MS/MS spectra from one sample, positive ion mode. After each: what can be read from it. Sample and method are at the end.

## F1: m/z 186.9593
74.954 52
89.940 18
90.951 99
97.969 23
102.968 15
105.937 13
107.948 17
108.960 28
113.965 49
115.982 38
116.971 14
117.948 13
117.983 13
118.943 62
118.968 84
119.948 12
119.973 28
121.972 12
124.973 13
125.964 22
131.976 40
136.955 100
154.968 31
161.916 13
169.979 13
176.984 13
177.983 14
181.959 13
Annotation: Reads as inorganic or metal-containing ion. A better scan would help confirm this. Elutes at 0.2 min.

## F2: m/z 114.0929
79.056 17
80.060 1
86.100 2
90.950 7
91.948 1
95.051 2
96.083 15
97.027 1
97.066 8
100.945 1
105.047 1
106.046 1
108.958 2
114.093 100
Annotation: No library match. Formula: undetermined. Mass differences fit H2O to 96.083, H2O + NH3 to 79.056. Fragments with one fitting formula: 96.083 C6H10N+. Elutes at 2.2 min.

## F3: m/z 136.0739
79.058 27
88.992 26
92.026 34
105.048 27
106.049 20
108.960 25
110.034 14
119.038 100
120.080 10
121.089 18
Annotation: Ion formula C6H11NNaO+; adduct and structure open. This ion alone may not settle the call. Some main peaks are unassigned, so the spectrum may be mixed. Elutes at 2.2 min.

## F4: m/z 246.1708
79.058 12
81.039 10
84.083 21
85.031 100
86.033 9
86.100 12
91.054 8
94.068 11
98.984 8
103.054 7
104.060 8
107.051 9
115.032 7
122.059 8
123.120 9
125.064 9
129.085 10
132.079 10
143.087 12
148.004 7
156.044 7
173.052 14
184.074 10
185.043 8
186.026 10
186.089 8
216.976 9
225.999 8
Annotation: Ion formula C12H24NO4+; adduct and structure open. A better scan would help confirm this. Some main peaks are unassigned, so the spectrum may be mixed. Elutes at 2.2 min.

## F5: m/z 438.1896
79.057 5 C6H7+
81.032 6
83.060 5
84.045 12 C4H6NO+
84.083 14 C5H10N+
85.031 5
86.098 100 C5H12N+
87.100 8
91.057 4
93.072 12 C7H9+
98.986 9 H4O4P+
102.056 5 C4H8NO2+
104.110 24 C5H14NO+
107.060 6
109.067 5 C7H9O+
110.073 20
120.082 7 C8H10N+
125.001 49 C2H6O4P+
126.026 6
129.102 5
130.047 5
141.104 5
143.022 5
184.076 97 C5H15NO4P+
185.100 8
203.114 4
436.173 4
438.190 21 precursor
Annotation: Tentatively the lipid LPC 10:3;O2 (C18H32NO9P, [M+H]+). Elutes at 2.2 min.

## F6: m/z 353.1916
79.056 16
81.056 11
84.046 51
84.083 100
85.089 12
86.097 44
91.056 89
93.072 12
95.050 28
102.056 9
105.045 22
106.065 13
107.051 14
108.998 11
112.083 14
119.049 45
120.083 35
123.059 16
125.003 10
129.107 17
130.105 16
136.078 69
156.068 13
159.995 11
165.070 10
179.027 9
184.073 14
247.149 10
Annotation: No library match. Tentative formulas, best first: C14H29N2O8+, score 0.21. Fragments with one fitting formula: 120.083 C8H10N+, 102.056 C4H8NO2+, 93.072 C7H9+, 91.056 C7H7+, 86.097 C5H12N+, 84.083 C5H10N+, 84.046 C4H6NO+, 79.056 C6H7+. Often a marker: 120.083 (phenylalanine immonium), 91.056 (benzyl or tropylium), 84.083 (lysine or pipecolate immonium); isomers are possible. Elutes at 2.3 min.

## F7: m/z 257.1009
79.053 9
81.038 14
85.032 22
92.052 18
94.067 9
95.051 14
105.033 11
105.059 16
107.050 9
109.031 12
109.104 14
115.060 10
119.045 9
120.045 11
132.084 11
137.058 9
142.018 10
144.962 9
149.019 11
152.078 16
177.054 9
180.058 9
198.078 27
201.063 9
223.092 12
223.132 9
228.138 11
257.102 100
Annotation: Tentative composition C10H18NaO6+. This ion alone may not settle the call. Elutes at 2.3 min.

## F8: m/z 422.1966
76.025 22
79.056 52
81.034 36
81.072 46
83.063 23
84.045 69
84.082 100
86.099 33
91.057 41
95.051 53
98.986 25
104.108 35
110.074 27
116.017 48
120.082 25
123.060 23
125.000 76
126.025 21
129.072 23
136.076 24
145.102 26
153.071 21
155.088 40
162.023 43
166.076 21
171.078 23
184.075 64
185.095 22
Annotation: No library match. Tentative formulas, best first: C17H32N3O7S+, score 0.10. Fragments with one fitting formula: 155.088 C12H11+, 129.072 C10H9+, 104.108 C5H14NO+, 86.099 C5H12N+, 84.082 C5H10N+, 81.072 C6H9+, 79.056 C6H7+. Often a marker: 104.108 (choline), 84.082 (lysine or pipecolate immonium); isomers are possible. Elutes at 2.4 min.

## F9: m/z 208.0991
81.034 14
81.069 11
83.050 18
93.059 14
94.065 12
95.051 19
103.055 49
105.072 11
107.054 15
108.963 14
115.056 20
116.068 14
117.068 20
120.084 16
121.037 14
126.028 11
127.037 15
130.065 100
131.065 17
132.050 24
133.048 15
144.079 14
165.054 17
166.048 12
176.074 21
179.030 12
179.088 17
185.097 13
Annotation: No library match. Tentative formulas, best first: C8H18NO3S+, score 0.11. Mass differences fit CH4O to 176.074. Fragments with one fitting formula: 115.056 C9H7+, 105.072 C8H9+. Elutes at 2.4 min.

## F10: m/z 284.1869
79.019 21 C5H3O+
79.054 52 C6H7+
81.034 31 C5H5O+
81.072 65 C6H9+
85.029 100 C4H5O2+
91.056 55 C7H7+
105.047 31
106.028 15
107.051 45 C7H7O+
111.047 23
115.054 18 C9H7+
117.069 33
118.083 24
122.036 17
131.051 28 C9H7O+
131.086 29 C10H11+
133.068 26
142.993 16
146.064 17
147.047 17
151.038 23
153.058 18 C8H9O3+
167.083 19
173.092 17
175.077 17
188.924 17
189.092 26 C12H13O2+ (loss of C3H13NO2)
191.072 30
Annotation: Tentative composition C15H26NO4+. Elutes at 2.4 min.

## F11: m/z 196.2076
81.073 6
83.087 23 C6H11+
84.088 3
92.051 2
95.049 1
111.050 4
114.128 13 C7H16N+ (loss of C6H10)
152.117 4
196.206 100 precursor
Annotation: Tentatively N,N-Dicyclohexylmethylamine, CN(C1CCCCC1)C1CCCCC1 (C13H25N, [M+H]+). Elutes at 2.4 min.
Ranked candidates for C13H25N [M+H]+: N,N-Dicyclohexylmethylamine, CN(C1CCCCC1)C1CCCCC1 (65%); something else (35%)

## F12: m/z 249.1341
79.053 11
83.050 62 C5H7O+
91.028 18
91.051 11
92.059 9
97.066 35 C6H9O+
99.044 16 C5H7O2+
101.060 13 C5H9O2+
104.062 13
111.042 27
115.076 100 C6H11O2+
120.042 6
131.046 9
131.088 13 C10H11+
135.044 27 C8H7O2+
135.083 9 C9H11O+
143.071 8 C7H11O3+
146.063 18
154.022 12
155.070 35
156.074 23
173.084 16 C8H13O4+ (loss of C3H8O2)
174.057 8
175.077 12
187.098 32 C9H15O4+ (loss of C2H6O2)
209.083 13
217.108 39 C10H17O5+ (loss of CH4O)
231.138 8
Annotation: Tentative composition C11H21O6+. A better scan would help confirm this. Elutes at 2.4 min.
Ranked candidates for C11H20O6 [M+H]+: 6-O-[2-(2-hydroxyethoxy)ethyl] 1-O-methyl hexanedioate, COC(=O)CCCCC(=O)OCCOCCO (in silico) (7%); CCOC1(C)OC2C(C)OC(OC)C(O)C2O1 (4%); something else (89%)

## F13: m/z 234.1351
80.057 7
81.034 19 C5H5O+
83.050 54 C5H7O+
89.025 9 C3H5O3+
93.069 7 C7H9+
105.046 7
108.069 10
111.046 37 C6H7O2+
113.060 8 C6H9O2+
117.066 7
120.084 6 C8H10N+
128.063 9
129.074 10
133.061 10
135.080 7
140.072 7 C7H10NO2+ (loss of C3H10O3)
145.059 7
155.072 37 C8H11O3+ (loss of C2H9NO2)
161.069 11
165.969 7
168.014 9
173.082 100 C8H13O4+ (loss of C2H7NO)
186.110 20
187.116 10
192.994 9
217.109 49 C10H17O5+ (loss of NH3)
219.063 9
230.100 7
Annotation: Tentative composition C10H20NO5+. Elutes at 2.5 min.

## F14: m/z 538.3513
79.055 4 C6H7+
80.050 5 C5H6N+
81.038 2
81.070 3
83.051 4 C5H7O+
86.098 38 C5H12N+
87.102 6
91.056 6 C7H7+
93.071 4 C7H9+
95.087 3
98.985 6 H4O4P+
104.108 18 C5H14NO+
105.112 2
107.087 4
117.071 5 C9H9+
119.088 14 C9H11+
120.089 2
123.058 20
125.001 23 C2H6O4P+
137.137 2
143.012 6 C2H8O5P+
184.075 100 C5H15NO4P+
184.106 2
185.080 9
258.105 2
415.211 3
520.332 2
538.349 7
Annotation: Ion C26H53NO8P+, likely [M+H]+ of C26H52NO8P; structure open. Likely class: Glycerophospholipids. Elutes at 3.2 min.

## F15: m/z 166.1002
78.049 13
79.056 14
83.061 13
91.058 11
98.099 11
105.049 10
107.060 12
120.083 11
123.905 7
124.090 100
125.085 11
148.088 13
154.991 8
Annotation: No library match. Formula: undetermined. Fragments with one fitting formula: 98.099 C6H12N+, 83.061 C4H7N2+, 79.056 C6H7+. Elutes at 4.9 min.

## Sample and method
Species: Mus musculus
MS platform: maXis
Study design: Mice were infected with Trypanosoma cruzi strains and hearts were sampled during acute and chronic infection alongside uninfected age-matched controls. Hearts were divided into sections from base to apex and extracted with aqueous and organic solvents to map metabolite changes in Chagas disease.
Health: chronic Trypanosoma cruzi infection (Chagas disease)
Material: heart tissue
Project: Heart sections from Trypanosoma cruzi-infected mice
